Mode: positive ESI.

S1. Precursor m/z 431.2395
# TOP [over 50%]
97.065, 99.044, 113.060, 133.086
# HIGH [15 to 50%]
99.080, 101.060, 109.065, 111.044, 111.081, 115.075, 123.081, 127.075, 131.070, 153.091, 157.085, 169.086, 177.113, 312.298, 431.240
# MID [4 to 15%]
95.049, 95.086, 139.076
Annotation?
Fragments with one fitting formula: 139.076 C8H11O2+, 133.086 C6H13O3+, 131.070 C6H11O3+, 127.075 C7H11O2+, 123.081 C8H11O+, 115.075 C6H11O2+, 113.060 C6H9O2+, 111.081 C7H11O+, 109.065 C7H9O+, 99.080 C6H11O+, 99.044 C5H7O2+, 95.086 C7H11+. Often a marker: 133.086 (polyethylene glycol unit); isomers are possible. Formula candidates: C18H40O9P+ (96% of fragment height). It comes off at 117 s.

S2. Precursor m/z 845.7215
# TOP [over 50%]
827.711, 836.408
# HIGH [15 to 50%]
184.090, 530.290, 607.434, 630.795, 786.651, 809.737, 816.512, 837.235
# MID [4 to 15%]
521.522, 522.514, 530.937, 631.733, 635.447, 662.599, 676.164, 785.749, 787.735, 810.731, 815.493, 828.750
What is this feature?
Mass differences fit H2O to 827.711, C3H9N to 786.651. It comes off at 1396 s.

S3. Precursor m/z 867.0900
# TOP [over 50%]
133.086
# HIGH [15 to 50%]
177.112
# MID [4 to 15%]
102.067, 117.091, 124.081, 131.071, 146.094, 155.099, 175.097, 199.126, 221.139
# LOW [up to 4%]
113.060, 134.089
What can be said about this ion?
Fragments with one fitting formula: 133.086 C6H13O3+, 131.071 C6H11O3+, 117.091 C6H13O2+. Often a marker: 133.086 (polyethylene glycol unit); isomers are possible. It comes off at 374 s.

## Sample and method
Organism: Homo sapiens
Instrument: LTQ Velos ETD
Run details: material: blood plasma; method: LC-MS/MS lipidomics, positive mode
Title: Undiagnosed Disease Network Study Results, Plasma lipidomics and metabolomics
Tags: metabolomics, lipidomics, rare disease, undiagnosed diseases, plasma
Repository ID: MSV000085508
